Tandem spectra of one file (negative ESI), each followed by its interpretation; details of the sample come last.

MsmsSpectrum(id=1, parent_mz=351.0920, precursor_charge="1-", mz_values=np.array([173.0441, 305.0873, 93.0330, 198.4173, 196.3203, 123.2761]), intensity_values=np.array([100, 28, 6, 4, 4, 4]), ion=["C7H9O5- loss of C6H10O6", "", "C6H5O-", "", "", ""])
Annotation: Tentative composition C13H19O11-. Eluted at 4.6 min. Energy setting: 30.

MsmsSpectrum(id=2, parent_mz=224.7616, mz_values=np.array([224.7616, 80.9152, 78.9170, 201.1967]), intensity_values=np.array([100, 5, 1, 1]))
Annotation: Likely inorganic or metal-containing ion. This scan alone may not settle the call. Eluted at 4.6 min. Energy setting: 30.

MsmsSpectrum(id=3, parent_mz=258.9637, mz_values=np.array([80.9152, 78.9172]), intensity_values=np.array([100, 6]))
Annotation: Likely inorganic or metal-containing ion. Eluted at 4.6 min. Energy setting: 30.

MsmsSpectrum(id=4, parent_mz=256.9657, mz_values=np.array([78.9172]), intensity_values=np.array([100]), ion=["Br- loss of C7H6N4O2"])
Annotation: [M-H]- of C7H7BrN4O2; a weak lead is 8-Bromotheophylline, Cn1c(=O)c2[nH]c(Br)nc2n(C)c1=O or something close to it. Eluted at 4.6 min. Energy setting: 30.
Chance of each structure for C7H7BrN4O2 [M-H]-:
- 8-Bromotheophylline, Cn1c(=O)c2[nH]c(Br)nc2n(C)c1=O, p=0.41
- other, p=0.59

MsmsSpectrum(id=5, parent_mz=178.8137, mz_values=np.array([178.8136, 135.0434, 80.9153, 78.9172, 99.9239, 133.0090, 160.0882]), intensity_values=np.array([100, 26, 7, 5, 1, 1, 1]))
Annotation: Likely inorganic or metal-containing ion. Eluted at 4.6 min. Energy setting: 30.

MsmsSpectrum(id=6, parent_mz=351.0921, precursor_charge="1-", mz_values=np.array([173.0440, 305.0869, 93.0329, 87.0475, 119.8526, 69.1033]), intensity_values=np.array([100, 28, 11, 6, 5, 5]), ion=["C7H9O5- loss of C6H10O6", "C12H17O9- loss of CH2O2", "C6H5O-", "", "", ""])
Annotation: Tentative composition C13H19O11-. Eluted at 4.6 min. Energy setting: 30.

MsmsSpectrum(id=7, parent_mz=168.0321, precursor_charge="1-", mz_values=np.array([168.0320, 96.9585, 132.8663]), intensity_values=np.array([100, 71, 3]), ion=["C4H10NO4S- (precursor)", "HO4S- loss of C4H9N", ""])
Annotation: Likely formula C4H11NO4S ([M-H]-, ion C4H10NO4S-). This scan alone may not settle the call. Eluted at 4.7 min. Energy setting: 30.

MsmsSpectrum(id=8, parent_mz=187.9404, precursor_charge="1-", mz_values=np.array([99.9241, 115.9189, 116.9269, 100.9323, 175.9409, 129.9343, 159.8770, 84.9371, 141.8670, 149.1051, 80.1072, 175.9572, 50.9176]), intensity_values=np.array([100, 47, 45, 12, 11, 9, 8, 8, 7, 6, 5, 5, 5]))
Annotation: Likely inorganic or metal-containing ion. Eluted at 4.7 min. Energy setting: 30.

MsmsSpectrum(id=9, parent_mz=341.1077, precursor_charge="1-", mz_values=np.array([131.0334, 263.0771, 298.3311, 68.0509, 53.9181]), intensity_values=np.array([100, 24, 16, 12, 12]), ion=["C5H7O4-", "", "", "", ""])
Annotation: Tentative composition C12H21O11-. This scan alone may not settle the call. Eluted at 4.7 min. Energy setting: 30.

MsmsSpectrum(id=10, parent_mz=484.2814, precursor_charge="1-", mz_values=np.array([448.3050, 74.0231, 257.8176, 332.1837, 152.0605]), intensity_values=np.array([100, 18, 4, 4, 3]), ion=["C26H42NO5- loss of HCl", "C2H4NO2-", "", "", ""])
Annotation: [M+Cl]- of C26H43NO5; a weak lead is Glycoursodeoxycholic acid, CC(CCC(=O)NCC(=O)O)C1CCC2C3C(O)CC4CC(O)CCC4(C)C3CCC12C or something close to it. Eluted at 4.8 min. Energy setting: 30.
Chance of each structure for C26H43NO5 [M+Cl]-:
- Glycoursodeoxycholic acid, CC(CCC(=O)NCC(=O)O)C1CCC2C3C(O)CC4CC(O)CCC4(C)C3CCC12C, p=0.41
- glycodeoxycholic acid, CC(CCC(=O)NCC(=O)O)C1CCC2C3CCC4CC(O)CCC4(C)C3CC(O)C12C, p=0.10
- other, p=0.49

MsmsSpectrum(id=11, parent_mz=130.0493, mz_values=np.array([88.0388, 81.9241, 50.8965, 56.9819]), intensity_values=np.array([100, 12, 12, 11]), ion=["C3H6NO2- loss of C2H2O", "", "", ""])
Annotation: Likely formula C5H9NO3 ([M-H]-, ion C5H8NO3-). This scan alone may not settle the call. Eluted at 4.8 min. Energy setting: 30.
Chance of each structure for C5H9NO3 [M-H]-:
- N-acetylalanine, CC(=O)NC(C)C(=O)O, p=0.17
- N-Acetyl-beta-alanine, CC(=O)NCCC(=O)O, p=0.04
- 2-[acetyl(methyl)amino]acetic acid, CC(=O)N(C)CC(=O)O, p=0.04
- other, p=0.75

MsmsSpectrum(id=12, parent_mz=897.6191, precursor_charge="1-", mz_values=np.array([448.3050, 74.0231]), intensity_values=np.array([100, 11]), ion=["", "C2H4NO2-"])
Annotation: Tentative composition C52H85N2O10-. Eluted at 4.8 min. Energy setting: 30.

MsmsSpectrum(id=13, parent_mz=484.2810, precursor_charge="1-", mz_values=np.array([448.3047, 74.0231, 386.5300, 126.5498, 258.1873, 358.6199, 404.6038, 91.7420, 67.5849, 131.2608]), intensity_values=np.array([100, 27, 7, 6, 6, 6, 5, 5, 5, 5]), ion=["C26H42NO5- loss of HCl", "C2H4NO2-", "", "", "", "", "", "", "", ""])
Annotation: Likely Glycoursodeoxycholic acid, CC(CCC(=O)NCC(=O)O)C1CCC2C3C(O)CC4CC(O)CCC4(C)C3CCC12C or a close isomer (C26H43NO5, [M+Cl]-). Eluted at 4.8 min. Energy setting: 30.
Chance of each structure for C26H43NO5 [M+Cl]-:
- glycodeoxycholic acid, CC(CCC(=O)NCC(=O)O)C1CCC2C3CCC4CC(O)CCC4(C)C3CC(O)C12C, p=0.30
- Glycoursodeoxycholic acid, CC(CCC(=O)NCC(=O)O)C1CCC2C3C(O)CC4CC(O)CCC4(C)C3CCC12C, p=0.23
- Glycohyodeoxycholic acid, CC(CCC(=O)NCC(=O)O)C1CCC2C3CC(O)C4CC(O)CCC4(C)C3CCC12C, p=0.05
- other, p=0.42

MsmsSpectrum(id=14, parent_mz=130.0493, mz_values=np.array([88.0387, 130.0490, 67.8320, 68.5063, 67.4835, 60.1324, 61.5727, 127.1816, 73.9298, 58.6990]), intensity_values=np.array([100, 6, 5, 5, 5, 5, 5, 4, 4, 4]), ion=["C3H6NO2- loss of C2H2O", "C5H8NO3- (precursor)", "", "", "", "", "", "", "", ""])
Annotation: Likely formula C5H9NO3 ([M-H]-, ion C5H8NO3-). This scan alone may not settle the call. Eluted at 4.9 min. Energy setting: 30.
Chance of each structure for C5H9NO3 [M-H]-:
- N-acetylalanine, CC(=O)NC(C)C(=O)O, p=0.17
- N-Acetyl-beta-alanine, CC(=O)NCCC(=O)O, p=0.04
- 2-[acetyl(methyl)amino]acetic acid, CC(=O)N(C)CC(=O)O, p=0.04
- other, p=0.75

MsmsSpectrum(id=15, parent_mz=484.2817, precursor_charge="1-", mz_values=np.array([448.3051, 74.0231, 60.8481, 64.7713, 164.5501, 229.5288, 329.0730, 100.5506, 63.1628, 53.2598, 114.3401, 141.2789, 54.1608]), intensity_values=np.array([100, 31, 7, 6, 6, 6, 6, 5, 5, 5, 5, 5, 5]), ion=["C26H42NO5- loss of HCl", "C2H4NO2-", "", "", "", "", "", "", "", "", "", "", ""])
Annotation: [M+Cl]- of C26H43NO5; a weak lead is Glycoursodeoxycholic acid, CC(CCC(=O)NCC(=O)O)C1CCC2C3C(O)CC4CC(O)CCC4(C)C3CCC12C or something close to it. Eluted at 4.9 min. Energy setting: 30.
Chance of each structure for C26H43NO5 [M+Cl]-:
- Glycoursodeoxycholic acid, CC(CCC(=O)NCC(=O)O)C1CCC2C3C(O)CC4CC(O)CCC4(C)C3CCC12C, p=0.41
- glycodeoxycholic acid, CC(CCC(=O)NCC(=O)O)C1CCC2C3CCC4CC(O)CCC4(C)C3CC(O)C12C, p=0.13
- other, p=0.46

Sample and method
Organism or sample type: Homo sapiens
Acquired on: Thermo Q Exactive Plus Orbitrap
Material: jejunum lumen supernatant
Time: time point 11
Method: HILIC, negative mode
Run details: factor: Time point 11
Study: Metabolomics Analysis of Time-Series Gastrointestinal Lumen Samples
